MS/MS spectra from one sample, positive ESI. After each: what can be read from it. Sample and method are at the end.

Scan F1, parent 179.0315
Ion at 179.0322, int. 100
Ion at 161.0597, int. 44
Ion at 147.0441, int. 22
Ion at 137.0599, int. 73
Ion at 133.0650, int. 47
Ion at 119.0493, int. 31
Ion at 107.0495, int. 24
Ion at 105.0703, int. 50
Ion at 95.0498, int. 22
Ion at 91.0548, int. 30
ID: The ion is C7H8NaO4+. Another ion of the same compound would help confirm this. Some main peaks are unassigned, so the spectrum may be mixed. Elutes at 5.2 min.

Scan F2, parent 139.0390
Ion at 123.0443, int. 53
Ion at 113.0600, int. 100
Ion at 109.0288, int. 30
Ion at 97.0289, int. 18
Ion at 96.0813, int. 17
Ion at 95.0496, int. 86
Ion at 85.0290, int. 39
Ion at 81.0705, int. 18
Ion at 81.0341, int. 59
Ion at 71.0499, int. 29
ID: Precursor loses CH2O to 109.0288, C2H2O to 97.0289, CO2 to 95.0496. Fragments with one fitting formula: 123.0443 C7H7O2+, 109.0288 C6H5O2+, 97.0289 C5H5O2+, 95.0496 C6H7O+, 85.0290 C4H5O2+, 81.0341 C5H5O+. Elutes at 5.2 min.

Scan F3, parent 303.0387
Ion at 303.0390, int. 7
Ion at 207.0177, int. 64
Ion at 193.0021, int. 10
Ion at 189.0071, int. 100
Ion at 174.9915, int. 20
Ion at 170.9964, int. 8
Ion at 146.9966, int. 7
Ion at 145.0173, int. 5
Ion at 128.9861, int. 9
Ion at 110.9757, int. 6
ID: Likely metal adduct ion. Estimated probability 0.81. Elutes at 5.3 min.

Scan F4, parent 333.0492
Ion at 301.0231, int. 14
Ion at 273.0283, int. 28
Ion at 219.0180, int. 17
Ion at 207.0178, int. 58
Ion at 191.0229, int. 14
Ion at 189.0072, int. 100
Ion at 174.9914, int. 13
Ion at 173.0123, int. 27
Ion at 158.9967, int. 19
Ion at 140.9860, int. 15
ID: Likely metal adduct ion. Estimated probability 0.59. Elutes at 5.3 min.

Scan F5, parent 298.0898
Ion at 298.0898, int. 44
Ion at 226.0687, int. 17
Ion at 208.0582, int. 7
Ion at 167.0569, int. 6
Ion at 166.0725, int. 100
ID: The ion is C11H17NNaO7+. A better scan would help confirm this. Elutes at 5.4 min.

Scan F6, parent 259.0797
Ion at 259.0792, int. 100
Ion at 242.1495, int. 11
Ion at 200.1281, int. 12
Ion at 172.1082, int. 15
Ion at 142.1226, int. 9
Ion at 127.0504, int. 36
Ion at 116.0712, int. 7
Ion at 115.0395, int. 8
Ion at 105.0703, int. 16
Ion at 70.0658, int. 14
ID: Fragments with one fitting formula: 127.0504 C5H7N2O2+, 116.0712 C5H10NO2+, 115.0395 C5H7O3+, 105.0703 C8H9+. Elutes at 5.4 min.

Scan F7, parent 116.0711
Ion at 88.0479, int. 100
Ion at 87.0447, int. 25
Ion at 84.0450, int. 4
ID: The ion is C5H10NO2+. A better scan would help confirm this. Some main peaks are unassigned, so the spectrum may be mixed. Elutes at 5.4 min.

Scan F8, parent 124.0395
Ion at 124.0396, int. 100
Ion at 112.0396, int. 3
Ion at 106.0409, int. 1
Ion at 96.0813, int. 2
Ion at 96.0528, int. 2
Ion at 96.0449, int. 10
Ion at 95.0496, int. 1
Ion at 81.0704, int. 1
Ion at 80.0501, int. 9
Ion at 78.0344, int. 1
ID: [M+H]+ of C6H5NO2; probably nicotinic acid, O=C(O)c1cccnc1 or a near isomer. Class: Pyridines and derivatives. Estimated probability 0.73. Elutes at 5.4 min.
Possible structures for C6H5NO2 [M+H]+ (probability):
nicotinic acid, O=C(O)c1cccnc1: 37%
Isonicotinic acid, O=C(O)c1ccncc1: 7%
1,4-dihydrofuro[3,4-b]pyrrol-6-one, O=C1OCc2cc[nH]c21: 3%
other: 53%
Peak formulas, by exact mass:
78.0344 C5H4N+
80.0501 C5H6N+
96.0449 C5H6NO+
124.0396 C6H6NO2+ (precursor)

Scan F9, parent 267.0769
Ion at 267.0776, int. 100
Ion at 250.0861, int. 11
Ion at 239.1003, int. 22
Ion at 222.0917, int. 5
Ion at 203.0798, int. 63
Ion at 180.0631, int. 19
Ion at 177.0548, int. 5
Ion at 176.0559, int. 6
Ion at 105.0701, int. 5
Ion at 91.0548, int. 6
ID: Fragments with one fitting formula: 105.0701 C8H9+, 91.0548 C7H7+. Elutes at 5.4 min.

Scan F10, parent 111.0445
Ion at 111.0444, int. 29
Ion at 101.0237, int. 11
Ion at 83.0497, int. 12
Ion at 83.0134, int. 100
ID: Tentative composition C6H7O2+. Estimated probability 0.68. Elutes at 5.4 min.
Peak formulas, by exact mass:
83.0134 C4H3O2+
83.0497 C5H7O+
111.0444 C6H7O2+ (precursor)

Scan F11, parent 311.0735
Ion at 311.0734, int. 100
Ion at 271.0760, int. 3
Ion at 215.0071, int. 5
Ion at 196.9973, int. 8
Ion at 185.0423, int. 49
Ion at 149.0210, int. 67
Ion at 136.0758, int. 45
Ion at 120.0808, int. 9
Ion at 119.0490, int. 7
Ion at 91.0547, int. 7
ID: Precursor loses C6H10O5 to 149.0210. Fragments with one fitting formula: 136.0758 C8H10NO+, 120.0808 C8H10N+, 119.0490 C8H7O+, 91.0547 C7H7+. Tentative formulas, best first: C10H19N2O5S2+ 0.34. Elutes at 5.4 min.

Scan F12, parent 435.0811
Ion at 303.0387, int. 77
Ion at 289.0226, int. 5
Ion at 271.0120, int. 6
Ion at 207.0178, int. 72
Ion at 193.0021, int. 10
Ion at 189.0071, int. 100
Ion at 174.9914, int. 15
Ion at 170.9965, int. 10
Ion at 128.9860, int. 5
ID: Likely metal adduct ion. Estimated probability 0.71. Elutes at 5.4 min.

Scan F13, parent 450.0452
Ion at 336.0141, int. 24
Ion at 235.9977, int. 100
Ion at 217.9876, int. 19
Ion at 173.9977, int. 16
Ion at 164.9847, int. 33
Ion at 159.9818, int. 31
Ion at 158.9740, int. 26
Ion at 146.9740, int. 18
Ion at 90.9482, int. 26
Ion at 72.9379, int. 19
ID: Likely inorganic or metal-containing ion. Estimated probability 0.80. Elutes at 5.4 min.

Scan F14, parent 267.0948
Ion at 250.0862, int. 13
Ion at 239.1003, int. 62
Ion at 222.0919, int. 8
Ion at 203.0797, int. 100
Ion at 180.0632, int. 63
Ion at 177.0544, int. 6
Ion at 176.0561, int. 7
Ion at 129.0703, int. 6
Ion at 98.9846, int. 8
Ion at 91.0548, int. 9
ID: Ion C10H16N2NaO5+, likely [M+Na]+ of C10H16N2O5; structure open. Class: Carboxylic acids and derivatives. Another ion of the same compound would help confirm this. Estimated probability 0.90. Elutes at 5.5 min.
Peak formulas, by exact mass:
91.0548 C7H7+
129.0703 C10H9+
176.0561 C6H10NO5+
177.0544 C10H9O3+
180.0632 C7H11NNaO3+
203.0797 C9H12N2NaO2+
239.1003 C9H16N2NaO4+

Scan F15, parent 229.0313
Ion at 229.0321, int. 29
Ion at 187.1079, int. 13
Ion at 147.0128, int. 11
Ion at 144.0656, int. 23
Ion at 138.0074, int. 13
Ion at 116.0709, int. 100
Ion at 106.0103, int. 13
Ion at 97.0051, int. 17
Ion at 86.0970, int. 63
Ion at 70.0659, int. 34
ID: Not annotated. Elutes at 5.5 min.

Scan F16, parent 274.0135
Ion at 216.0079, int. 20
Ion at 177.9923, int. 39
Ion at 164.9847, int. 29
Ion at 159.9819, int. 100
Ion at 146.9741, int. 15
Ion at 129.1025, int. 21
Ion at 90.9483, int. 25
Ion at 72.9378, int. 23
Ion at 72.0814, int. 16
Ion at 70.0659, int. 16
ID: Likely inorganic or metal-containing ion. Estimated probability 0.80. Elutes at 5.5 min.

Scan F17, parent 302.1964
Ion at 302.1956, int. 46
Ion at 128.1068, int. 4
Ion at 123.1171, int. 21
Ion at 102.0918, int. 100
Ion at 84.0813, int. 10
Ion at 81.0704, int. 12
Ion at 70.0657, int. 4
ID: Tentatively CC1(C)CC(OC(=O)CCC(=O)O)CC(C)(C)N1CCO (C15H27NO5, [M+H]+). Estimated probability 0.64. Elutes at 5.5 min.
Possible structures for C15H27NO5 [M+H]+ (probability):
CC1(C)CC(OC(=O)CCC(=O)O)CC(C)(C)N1CCO: 64%
CC1(C)CC(O)CC(C)(C)N1CCOC(=O)CCC(=O)O: 5%
CCON1C(C)(C)CC(OC(=O)CCC(=O)O)CC1(C)C: 4%
CC(O)N1C(C)(C)CC(OC(=O)CCC(=O)O)CC1(C)C: 3%
other: 24%
Peak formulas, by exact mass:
70.0657 C4H8N+
81.0704 C6H9+
84.0813 C5H10N+
102.0918 C5H12NO+
123.1171 C9H15+
128.1068 C7H14NO+
302.1956 C15H28NO5+ (precursor)

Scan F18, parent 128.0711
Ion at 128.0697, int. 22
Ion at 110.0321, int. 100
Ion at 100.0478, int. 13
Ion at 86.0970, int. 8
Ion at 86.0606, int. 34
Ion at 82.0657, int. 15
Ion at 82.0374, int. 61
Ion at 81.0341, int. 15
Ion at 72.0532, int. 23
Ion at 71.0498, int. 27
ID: The ion is C6H10NO2+. Elutes at 5.5 min.

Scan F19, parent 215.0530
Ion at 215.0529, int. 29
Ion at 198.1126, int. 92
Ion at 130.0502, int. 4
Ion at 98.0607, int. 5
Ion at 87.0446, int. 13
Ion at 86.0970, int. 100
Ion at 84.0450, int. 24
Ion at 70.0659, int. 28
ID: Fragments with one fitting formula: 87.0446 C4H7O2+, 84.0450 C4H6NO+. Elutes at 5.5 min.

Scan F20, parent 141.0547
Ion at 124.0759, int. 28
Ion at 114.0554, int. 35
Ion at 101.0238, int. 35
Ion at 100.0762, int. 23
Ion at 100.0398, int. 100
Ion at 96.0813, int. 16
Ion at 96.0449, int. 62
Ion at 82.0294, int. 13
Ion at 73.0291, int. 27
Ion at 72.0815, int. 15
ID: The ion is C7H9O3+. A better scan would help confirm this. Some main peaks are unassigned, so the spectrum may be mixed. Elutes at 5.6 min.

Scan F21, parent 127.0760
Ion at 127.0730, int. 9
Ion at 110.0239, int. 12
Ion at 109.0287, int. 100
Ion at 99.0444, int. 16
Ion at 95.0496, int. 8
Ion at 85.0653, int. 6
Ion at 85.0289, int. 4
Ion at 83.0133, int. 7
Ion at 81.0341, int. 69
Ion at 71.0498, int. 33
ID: Precursor loses C2H4 to 99.0444, C2H6O to 81.0341. Fragments with one fitting formula: 99.0444 C5H7O2+, 95.0496 C6H7O+, 85.0653 C5H9O+, 83.0133 C4H3O2+, 81.0341 C5H5O+, 71.0498 C4H7O+. Elutes at 5.7 min.

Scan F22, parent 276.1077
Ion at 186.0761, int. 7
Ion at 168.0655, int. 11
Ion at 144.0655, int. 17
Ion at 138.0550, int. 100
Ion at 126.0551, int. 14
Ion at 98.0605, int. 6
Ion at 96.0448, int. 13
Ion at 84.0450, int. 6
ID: Likely N-Acetylmuramic Acid, CC(=O)NC1C(O)OC(CO)C(O)C1OC(C)C(=O)O (C11H19NO8, [M+H-H2O]+). Class: Organooxygen compounds. Estimated probability 0.77. Elutes at 5.7 min.
Possible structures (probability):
N-Acetylmuramic Acid, CC(=O)NC1C(O)OC(CO)C(O)C1OC(C)C(=O)O as [M+H-H2O]+: 77%
CC(O)=NC1C2OCC(O2)C(O)C1OC(C)C(=O)O as [M+H]+: 13%
other: 10%
Peak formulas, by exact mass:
84.0450 C4H6NO+
96.0448 C5H6NO+
98.0605 C5H8NO+
126.0551 C6H8NO2+
138.0550 C7H8NO2+
144.0655 C6H10NO3+
168.0655 C8H10NO3+
186.0761 C8H12NO4+

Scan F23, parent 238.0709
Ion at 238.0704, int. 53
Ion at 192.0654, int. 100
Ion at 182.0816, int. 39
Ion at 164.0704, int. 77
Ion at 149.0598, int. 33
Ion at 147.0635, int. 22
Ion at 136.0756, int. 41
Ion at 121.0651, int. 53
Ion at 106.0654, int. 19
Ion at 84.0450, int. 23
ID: Ion C11H12NO5+, likely [M+H]+ of C11H11NO5; structure open. Estimated probability 0.72. Elutes at 5.7 min.
Peak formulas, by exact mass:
84.0450 C4H6NO+
106.0654 C7H8N+
121.0651 C8H9O+
136.0756 C8H10NO+
149.0598 C9H9O2+
164.0704 C9H10NO2+
182.0816 C9H12NO3+
192.0654 C10H10NO3+
238.0704 C11H12NO5+ (precursor)

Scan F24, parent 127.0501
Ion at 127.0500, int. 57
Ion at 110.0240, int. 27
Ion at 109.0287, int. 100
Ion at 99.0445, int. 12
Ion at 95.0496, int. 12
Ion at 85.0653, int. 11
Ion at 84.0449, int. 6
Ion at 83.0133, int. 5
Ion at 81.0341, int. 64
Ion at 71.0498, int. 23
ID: The ion is C5H7N2O2+. Elutes at 5.7 min.

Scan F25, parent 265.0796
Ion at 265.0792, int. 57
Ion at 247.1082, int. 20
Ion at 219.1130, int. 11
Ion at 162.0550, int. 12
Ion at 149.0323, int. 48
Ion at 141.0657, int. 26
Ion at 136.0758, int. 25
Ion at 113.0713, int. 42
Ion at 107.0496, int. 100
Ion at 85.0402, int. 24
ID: [M+Na]+ of C10H14N2O5; probably Thymidine, Cc1cn(C2CC(O)C(CO)O2)c(=O)[nH]c1=O or a near isomer. Estimated probability 0.74. Elutes at 5.8 min.
Possible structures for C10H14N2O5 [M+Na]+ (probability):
Thymidine, Cc1cn(C2CC(O)C(CO)O2)c(=O)[nH]c1=O: 37%
Cc1cn(C2OCC(O)C2CO)c(=O)nc1O: 3%
other: 60%
Peak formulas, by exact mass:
85.0402 C3H5N2O+
107.0496 C7H7O+
113.0713 C5H9N2O+
136.0758 C8H10NO+
141.0657 C6H9N2O2+
149.0323 C5H6N2NaO2+
162.0550 C9H8NO2+
265.0792 C10H14N2NaO5+ (precursor)

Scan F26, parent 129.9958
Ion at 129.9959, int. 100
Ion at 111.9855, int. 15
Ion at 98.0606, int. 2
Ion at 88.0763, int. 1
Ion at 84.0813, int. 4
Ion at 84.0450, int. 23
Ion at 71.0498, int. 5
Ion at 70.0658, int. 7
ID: Precursor loses H2O to 111.9855. Elutes at 5.8 min.

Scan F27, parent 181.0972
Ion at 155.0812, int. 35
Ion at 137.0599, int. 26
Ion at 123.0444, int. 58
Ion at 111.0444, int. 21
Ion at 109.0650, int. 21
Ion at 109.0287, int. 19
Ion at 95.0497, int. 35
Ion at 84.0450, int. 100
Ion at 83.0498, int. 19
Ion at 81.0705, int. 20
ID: Tentative composition C9H13N2O2+. Estimated probability 0.79. Elutes at 5.8 min.
Peak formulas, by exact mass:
81.0705 C6H9+
83.0498 C5H7O+
84.0450 C4H6NO+
95.0497 C6H7O+
109.0287 C6H5O2+
109.0650 C7H9O+
111.0444 C6H7O2+
123.0444 C7H7O2+
137.0599 C8H9O2+
155.0812 C7H11N2O2+

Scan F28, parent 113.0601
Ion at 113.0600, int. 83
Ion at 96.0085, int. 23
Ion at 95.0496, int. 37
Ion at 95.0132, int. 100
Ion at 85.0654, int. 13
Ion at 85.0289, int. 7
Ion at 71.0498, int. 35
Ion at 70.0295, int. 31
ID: Tentative composition C6H9O2+. A better scan would help confirm this. Elutes at 5.8 min.

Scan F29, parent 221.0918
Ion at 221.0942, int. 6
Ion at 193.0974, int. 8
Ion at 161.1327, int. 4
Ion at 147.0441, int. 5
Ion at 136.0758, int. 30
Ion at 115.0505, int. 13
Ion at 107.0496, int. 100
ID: [M+H]+ of C11H12N2O3; probably O=C1CNC(=O)C(Cc2ccc(O)cc2)N1 or a near isomer. Class: Carboxylic acids and derivatives. Estimated probability 0.71. Elutes at 5.9 min.
Possible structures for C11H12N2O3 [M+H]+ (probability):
O=C1CNC(=O)C(Cc2ccc(O)cc2)N1: 71%
5-[(4-hydroxyphenyl)methyl]-1,3-diazinane-2,4-dione, O=C1NCC(Cc2ccc(O)cc2)C(=O)N1: 3%
other: 26%
Peak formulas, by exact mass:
107.0496 C7H7O+
115.0505 C4H7N2O2+
136.0758 C8H10NO+
147.0441 C9H7O2+
193.0974 C10H13N2O2+
221.0942 C11H13N2O3+ (precursor)

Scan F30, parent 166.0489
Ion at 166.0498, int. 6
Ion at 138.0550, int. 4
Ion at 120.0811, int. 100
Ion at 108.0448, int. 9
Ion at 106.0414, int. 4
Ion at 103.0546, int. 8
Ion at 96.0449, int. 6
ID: Fragments with one fitting formula: 108.0448 C6H6NO+, 103.0546 C8H7+, 96.0449 C5H6NO+. Elutes at 5.9 min.

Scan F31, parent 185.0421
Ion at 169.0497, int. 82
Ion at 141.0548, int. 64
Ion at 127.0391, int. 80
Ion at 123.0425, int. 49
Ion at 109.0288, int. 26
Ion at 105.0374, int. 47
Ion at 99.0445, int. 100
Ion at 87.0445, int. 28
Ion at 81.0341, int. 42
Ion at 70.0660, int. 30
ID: Fragments with one fitting formula: 99.0445 C5H7O2+, 87.0445 C4H7O2+. Elutes at 6.0 min.

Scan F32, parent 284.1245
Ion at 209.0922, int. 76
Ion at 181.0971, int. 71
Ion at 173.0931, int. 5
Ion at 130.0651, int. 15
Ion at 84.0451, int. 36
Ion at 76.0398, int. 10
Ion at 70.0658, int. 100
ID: Ion C12H18N3O5+, likely [M+H]+ of C12H17N3O5; structure open. Estimated probability 0.90. Elutes at 6.0 min.
Possible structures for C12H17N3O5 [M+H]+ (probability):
O=C(O)CNC(=O)C1CCCN1C(=O)C1CCC(=O)N1 (in silico): 16%
O=C1CCC(C(=O)NCC(=O)N2CCCC2C(=O)O)N1: 6%
other: 78%
Peak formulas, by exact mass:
70.0658 C4H8N+
76.0398 C2H6NO2+
84.0451 C4H6NO+
130.0651 C9H8N+
173.0931 C7H13N2O3+
181.0971 C9H13N2O2+
209.0922 C10H13N2O3+

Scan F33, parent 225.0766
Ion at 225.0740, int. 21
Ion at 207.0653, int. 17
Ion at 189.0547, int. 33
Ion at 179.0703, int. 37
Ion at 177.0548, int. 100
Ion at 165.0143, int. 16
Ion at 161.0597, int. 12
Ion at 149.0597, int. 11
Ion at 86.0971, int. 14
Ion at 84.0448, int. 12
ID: Fragments with one fitting formula: 84.0448 C4H6NO+. Elutes at 6.0 min.

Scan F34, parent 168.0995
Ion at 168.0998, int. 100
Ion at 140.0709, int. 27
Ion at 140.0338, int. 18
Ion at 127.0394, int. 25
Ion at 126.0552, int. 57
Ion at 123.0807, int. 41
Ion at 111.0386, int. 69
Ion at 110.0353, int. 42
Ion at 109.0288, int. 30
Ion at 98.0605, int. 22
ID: The ion is C7H15NNaO2+. Another ion of the same compound would help confirm this. Some main peaks are unassigned, so the spectrum may be mixed. Elutes at 6.1 min.

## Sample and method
Study organism: Streptomyces
Acquired on: Q Exactive
Run details: genotype: wild type; extract: methanol
Title: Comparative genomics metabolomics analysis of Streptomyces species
